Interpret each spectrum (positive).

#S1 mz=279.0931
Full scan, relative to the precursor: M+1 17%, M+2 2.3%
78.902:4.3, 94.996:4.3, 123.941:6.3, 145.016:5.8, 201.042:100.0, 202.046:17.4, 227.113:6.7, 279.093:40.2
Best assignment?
The ion is C18H16OP+. This scan alone may not settle the call. Much of the strong signal is not assigned to this ion. Retention 4.3 min. CE 15.

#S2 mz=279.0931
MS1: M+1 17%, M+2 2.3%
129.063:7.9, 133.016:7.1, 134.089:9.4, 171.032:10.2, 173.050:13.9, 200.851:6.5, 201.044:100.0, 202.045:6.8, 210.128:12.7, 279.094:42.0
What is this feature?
[M+H]+ of C18H15OP; best candidate, uncertain: Triphenylphosphine oxide, O=P(c1ccccc1)(c1ccccc1)c1ccccc1. Class: Benzene and substituted derivatives. This scan alone may not settle the call. Retention 4.3 min. CE 15.
Structure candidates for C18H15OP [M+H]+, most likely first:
- 0.58 Triphenylphosphine oxide, O=P(c1ccccc1)(c1ccccc1)c1ccccc1
- 0.42 none of these
Peak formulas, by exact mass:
- 279.094 precursor
- 201.044 C12H10OP+

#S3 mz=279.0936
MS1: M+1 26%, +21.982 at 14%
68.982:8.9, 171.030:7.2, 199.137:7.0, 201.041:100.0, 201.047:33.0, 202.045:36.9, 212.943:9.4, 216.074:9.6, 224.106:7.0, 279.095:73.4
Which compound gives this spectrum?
The ion is C18H16OP+. Much of the strong signal is not assigned to this ion. Retention 4.3 min. CE 15.

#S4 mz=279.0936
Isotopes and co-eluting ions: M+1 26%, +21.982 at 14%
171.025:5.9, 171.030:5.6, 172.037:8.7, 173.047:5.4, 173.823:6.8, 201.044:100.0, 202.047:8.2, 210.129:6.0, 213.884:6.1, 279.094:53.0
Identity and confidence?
Likely Triphenylphosphine oxide, O=P(c1ccccc1)(c1ccccc1)c1ccccc1 (C18H15OP, [M+H]+). Class: Benzene and substituted derivatives. Retention 4.3 min. CE 15.
Structure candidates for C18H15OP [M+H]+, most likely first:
- 0.71 Triphenylphosphine oxide, O=P(c1ccccc1)(c1ccccc1)c1ccccc1
- 0.29 none of these
Peak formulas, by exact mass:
- 279.094 precursor
- 201.044 C12H10OP+ (*P(=O)(c1ccccc1)c1ccccc1)

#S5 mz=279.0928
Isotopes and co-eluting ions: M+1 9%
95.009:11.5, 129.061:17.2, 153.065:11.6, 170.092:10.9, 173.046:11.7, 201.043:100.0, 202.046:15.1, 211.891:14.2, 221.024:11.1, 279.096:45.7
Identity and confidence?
[M+H]+ of C18H15OP; best candidate, uncertain: Triphenylphosphine oxide, O=P(c1ccccc1)(c1ccccc1)c1ccccc1. Retention 4.3 min. CE 15.

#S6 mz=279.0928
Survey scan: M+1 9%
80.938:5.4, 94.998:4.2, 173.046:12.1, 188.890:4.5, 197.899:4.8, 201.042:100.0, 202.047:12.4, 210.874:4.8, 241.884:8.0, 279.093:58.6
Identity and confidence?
Likely Triphenylphosphine oxide, O=P(c1ccccc1)(c1ccccc1)c1ccccc1 (C18H15OP, [M+H]+). Much of the strong signal is not assigned to this ion. Retention 4.3 min. CE 15.

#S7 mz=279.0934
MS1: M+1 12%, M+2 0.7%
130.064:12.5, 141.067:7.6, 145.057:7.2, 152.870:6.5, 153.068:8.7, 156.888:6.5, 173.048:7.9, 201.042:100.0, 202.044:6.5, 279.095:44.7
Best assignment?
[M+H]+ of C18H15OP; best candidate, uncertain: Triphenylphosphine oxide, O=P(c1ccccc1)(c1ccccc1)c1ccccc1. Much of the strong signal is not assigned to this ion. Retention 4.3 min. CE 15.

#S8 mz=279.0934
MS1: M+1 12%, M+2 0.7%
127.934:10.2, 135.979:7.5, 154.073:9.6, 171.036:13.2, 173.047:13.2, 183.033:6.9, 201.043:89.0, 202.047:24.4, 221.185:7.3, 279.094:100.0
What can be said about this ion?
The ion is C18H16OP+. This scan alone may not settle the call. Much of the strong signal is not assigned to this ion. Retention 4.3 min. CE 15.

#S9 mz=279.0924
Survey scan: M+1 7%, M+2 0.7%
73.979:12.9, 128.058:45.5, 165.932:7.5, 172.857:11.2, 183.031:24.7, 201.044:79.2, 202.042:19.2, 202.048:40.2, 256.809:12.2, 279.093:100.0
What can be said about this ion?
[M+H]+ of C18H15OP; best candidate, uncertain: Triphenylphosphine oxide, O=P(c1ccccc1)(c1ccccc1)c1ccccc1. Retention 4.3 min. CE 15.

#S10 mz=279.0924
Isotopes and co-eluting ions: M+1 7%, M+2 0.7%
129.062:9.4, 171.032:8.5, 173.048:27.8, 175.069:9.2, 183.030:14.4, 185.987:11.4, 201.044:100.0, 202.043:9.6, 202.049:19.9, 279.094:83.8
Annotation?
Ion C18H16OP+, likely [M+H]+ of C18H15OP; structure open. Class: Benzene and substituted derivatives. This scan alone may not settle the call. Retention 4.3 min. CE 15.
Structure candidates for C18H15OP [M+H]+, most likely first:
- 0.10 Triphenylphosphine oxide, O=P(c1ccccc1)(c1ccccc1)c1ccccc1
- 0.90 none of these
Peak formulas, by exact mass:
- 279.094 precursor
- 201.044 C12H10OP+

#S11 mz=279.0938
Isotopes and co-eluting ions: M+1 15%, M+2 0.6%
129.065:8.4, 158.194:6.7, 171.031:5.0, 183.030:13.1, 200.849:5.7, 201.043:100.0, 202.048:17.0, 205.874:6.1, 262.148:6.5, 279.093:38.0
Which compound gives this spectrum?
The ion is C18H16OP+. This scan alone may not settle the call. Much of the strong signal is not assigned to this ion. Retention 4.3 min. CE 15.

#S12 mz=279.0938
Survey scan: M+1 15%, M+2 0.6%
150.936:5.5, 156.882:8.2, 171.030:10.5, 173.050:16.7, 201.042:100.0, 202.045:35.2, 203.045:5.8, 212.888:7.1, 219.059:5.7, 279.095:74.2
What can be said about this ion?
Likely Triphenylphosphine oxide, O=P(c1ccccc1)(c1ccccc1)c1ccccc1 (C18H15OP, [M+H]+). Much of the strong signal is not assigned to this ion. Retention 4.3 min. CE 15.

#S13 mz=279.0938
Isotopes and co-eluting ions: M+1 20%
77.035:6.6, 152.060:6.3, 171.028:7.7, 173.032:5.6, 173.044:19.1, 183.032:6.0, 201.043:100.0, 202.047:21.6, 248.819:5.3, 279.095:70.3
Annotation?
Ion C18H16OP+, likely [M+H]+ of C18H15OP; structure open. Class: Benzene and substituted derivatives. This scan alone may not settle the call. Retention 4.3 min. CE 15.
Structure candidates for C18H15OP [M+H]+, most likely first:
- 0.10 Triphenylphosphine oxide, O=P(c1ccccc1)(c1ccccc1)c1ccccc1
- 0.90 none of these
Peak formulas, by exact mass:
- 279.095 precursor
- 201.043 C12H10OP+

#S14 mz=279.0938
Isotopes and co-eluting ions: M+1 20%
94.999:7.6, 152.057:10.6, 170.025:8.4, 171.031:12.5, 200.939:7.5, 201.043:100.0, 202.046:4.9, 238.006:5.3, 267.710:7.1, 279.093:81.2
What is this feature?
Likely Triphenylphosphine oxide, O=P(c1ccccc1)(c1ccccc1)c1ccccc1 (C18H15OP, [M+H]+). Class: Benzene and substituted derivatives. Retention 4.4 min. CE 15.
Structure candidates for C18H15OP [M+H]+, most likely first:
- 0.71 Triphenylphosphine oxide, O=P(c1ccccc1)(c1ccccc1)c1ccccc1
- 0.29 none of these
Peak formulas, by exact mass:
- 279.093 precursor
- 201.043 C12H10OP+ (*P(=O)(c1ccccc1)c1ccccc1)

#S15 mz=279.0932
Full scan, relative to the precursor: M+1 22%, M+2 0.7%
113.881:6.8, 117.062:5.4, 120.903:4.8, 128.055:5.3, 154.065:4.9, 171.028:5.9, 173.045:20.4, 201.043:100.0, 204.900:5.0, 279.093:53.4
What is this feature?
Likely Triphenylphosphine oxide, O=P(c1ccccc1)(c1ccccc1)c1ccccc1 (C18H15OP, [M+H]+). Class: Benzene and substituted derivatives. Retention 4.4 min. CE 15.
Structure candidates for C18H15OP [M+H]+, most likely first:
- 0.72 Triphenylphosphine oxide, O=P(c1ccccc1)(c1ccccc1)c1ccccc1
- 0.28 none of these
Peak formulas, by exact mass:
- 279.093 precursor
- 201.043 C12H10OP+ (*P(=O)(c1ccccc1)c1ccccc1)

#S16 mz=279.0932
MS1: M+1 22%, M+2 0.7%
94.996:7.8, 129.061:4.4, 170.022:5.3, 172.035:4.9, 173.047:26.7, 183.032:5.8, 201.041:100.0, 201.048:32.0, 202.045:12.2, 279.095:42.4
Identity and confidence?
The ion is C18H16OP+. This scan alone may not settle the call. Much of the strong signal is not assigned to this ion. Retention 4.4 min. CE 15.

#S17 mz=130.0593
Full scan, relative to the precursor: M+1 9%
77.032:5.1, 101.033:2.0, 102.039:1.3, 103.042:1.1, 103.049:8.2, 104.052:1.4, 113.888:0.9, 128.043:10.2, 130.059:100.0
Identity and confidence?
Losses from the precursor: HCN to 103.049. No formula scored well. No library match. Retention 4.4 min. CE 15.

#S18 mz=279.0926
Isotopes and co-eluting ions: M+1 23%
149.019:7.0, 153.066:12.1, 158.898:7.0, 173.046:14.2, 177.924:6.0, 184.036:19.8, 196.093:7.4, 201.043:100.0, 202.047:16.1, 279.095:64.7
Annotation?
[M+H]+ of C18H15OP; best candidate, uncertain: Triphenylphosphine oxide, O=P(c1ccccc1)(c1ccccc1)c1ccccc1. Class: Benzene and substituted derivatives. Retention 4.4 min. CE 15.
Structure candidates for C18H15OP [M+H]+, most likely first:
- 0.62 Triphenylphosphine oxide, O=P(c1ccccc1)(c1ccccc1)c1ccccc1
- 0.38 none of these
Peak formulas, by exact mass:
- 279.095 precursor
- 201.043 C12H10OP+

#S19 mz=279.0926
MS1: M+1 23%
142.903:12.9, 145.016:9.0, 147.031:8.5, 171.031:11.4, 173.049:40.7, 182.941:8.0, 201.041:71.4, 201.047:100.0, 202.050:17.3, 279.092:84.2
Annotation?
Ion C18H16OP+, likely [M+H]+ of C18H15OP; structure open. Class: Benzene and substituted derivatives. This scan alone may not settle the call. Retention 4.4 min. CE 15.
Structure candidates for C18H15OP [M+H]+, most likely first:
- 0.10 Triphenylphosphine oxide, O=P(c1ccccc1)(c1ccccc1)c1ccccc1
- 0.90 none of these
Peak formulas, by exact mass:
- 279.092 precursor
- 201.047 C12H10OP+

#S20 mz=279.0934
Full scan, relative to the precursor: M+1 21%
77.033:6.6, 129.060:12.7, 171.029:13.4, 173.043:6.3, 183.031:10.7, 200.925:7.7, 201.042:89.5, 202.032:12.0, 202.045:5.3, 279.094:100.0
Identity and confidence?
Likely Triphenylphosphine oxide, O=P(c1ccccc1)(c1ccccc1)c1ccccc1 (C18H15OP, [M+H]+). Much of the strong signal is not assigned to this ion. Retention 4.4 min. CE 15.

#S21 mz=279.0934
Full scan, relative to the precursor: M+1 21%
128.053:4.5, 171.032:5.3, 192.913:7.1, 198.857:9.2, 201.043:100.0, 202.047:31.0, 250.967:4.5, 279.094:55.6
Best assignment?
Likely Triphenylphosphine oxide, O=P(c1ccccc1)(c1ccccc1)c1ccccc1 (C18H15OP, [M+H]+). Much of the strong signal is not assigned to this ion. Retention 4.4 min. CE 15.

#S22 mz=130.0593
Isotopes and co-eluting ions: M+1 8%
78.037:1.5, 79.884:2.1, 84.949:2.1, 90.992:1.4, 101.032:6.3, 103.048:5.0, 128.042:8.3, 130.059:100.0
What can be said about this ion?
Losses from the precursor: HCN to 103.048. No formula scored well. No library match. Retention 4.4 min. CE 15.

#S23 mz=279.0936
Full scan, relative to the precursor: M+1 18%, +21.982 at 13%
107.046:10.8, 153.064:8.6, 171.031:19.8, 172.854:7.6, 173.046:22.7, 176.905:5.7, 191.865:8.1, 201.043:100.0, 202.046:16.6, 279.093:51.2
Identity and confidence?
Likely Triphenylphosphine oxide, O=P(c1ccccc1)(c1ccccc1)c1ccccc1 (C18H15OP, [M+H]+). Much of the strong signal is not assigned to this ion. Retention 4.4 min. CE 15.

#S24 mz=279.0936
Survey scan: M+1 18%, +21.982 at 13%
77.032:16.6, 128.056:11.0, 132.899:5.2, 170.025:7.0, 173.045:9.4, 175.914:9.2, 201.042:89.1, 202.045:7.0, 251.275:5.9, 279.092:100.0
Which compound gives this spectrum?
Best structure, with high confidence: Triphenylphosphine oxide, O=P(c1ccccc1)(c1ccccc1)c1ccccc1 (C18H15OP, [M+H]+). Much of the strong signal is not assigned to this ion. Retention 4.5 min. CE 15.

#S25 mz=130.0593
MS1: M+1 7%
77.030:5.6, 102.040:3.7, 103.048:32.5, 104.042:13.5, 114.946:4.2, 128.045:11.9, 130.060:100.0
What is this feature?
Losses from the precursor: HCN to 103.048. No formula scored well. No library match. Retention 4.5 min. CE 15.

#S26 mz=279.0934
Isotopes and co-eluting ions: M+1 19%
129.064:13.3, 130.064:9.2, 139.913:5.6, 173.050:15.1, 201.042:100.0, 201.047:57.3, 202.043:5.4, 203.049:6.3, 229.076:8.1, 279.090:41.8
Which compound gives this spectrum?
The ion is C18H16OP+. This scan alone may not settle the call. Retention 4.5 min. CE 15.

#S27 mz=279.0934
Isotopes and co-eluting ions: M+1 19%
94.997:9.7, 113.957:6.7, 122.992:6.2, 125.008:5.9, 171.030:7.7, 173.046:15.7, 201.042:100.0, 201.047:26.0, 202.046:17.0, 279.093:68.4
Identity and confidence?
Likely Triphenylphosphine oxide, O=P(c1ccccc1)(c1ccccc1)c1ccccc1 (C18H15OP, [M+H]+). Much of the strong signal is not assigned to this ion. Retention 4.5 min. CE 15.

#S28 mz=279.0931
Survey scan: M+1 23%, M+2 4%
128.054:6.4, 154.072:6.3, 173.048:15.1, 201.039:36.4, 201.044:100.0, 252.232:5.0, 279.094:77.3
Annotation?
Ion C18H16OP+, likely [M+H]+ of C18H15OP; structure open. Class: Benzene and substituted derivatives. This scan alone may not settle the call. Retention 4.5 min. CE 15.
Structure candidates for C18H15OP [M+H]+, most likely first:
- 0.10 Triphenylphosphine oxide, O=P(c1ccccc1)(c1ccccc1)c1ccccc1
- 0.90 none of these
Peak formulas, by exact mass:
- 279.094 precursor
- 201.044 C12H10OP+

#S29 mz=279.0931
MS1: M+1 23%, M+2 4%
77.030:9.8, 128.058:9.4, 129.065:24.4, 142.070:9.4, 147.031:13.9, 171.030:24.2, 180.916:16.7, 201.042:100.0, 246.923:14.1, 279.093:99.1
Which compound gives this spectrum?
Best structure, with high confidence: Triphenylphosphine oxide, O=P(c1ccccc1)(c1ccccc1)c1ccccc1 (C18H15OP, [M+H]+). Much of the strong signal is not assigned to this ion. Retention 4.5 min. CE 15.

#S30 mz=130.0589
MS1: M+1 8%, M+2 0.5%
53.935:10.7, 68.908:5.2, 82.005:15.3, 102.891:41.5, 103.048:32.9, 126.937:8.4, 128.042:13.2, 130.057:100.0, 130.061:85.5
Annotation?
Losses from the precursor: HCN to 103.048. No formula scored well. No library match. Retention 4.5 min. CE 15.

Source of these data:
MS platform: Waters SYNAPT G2-S
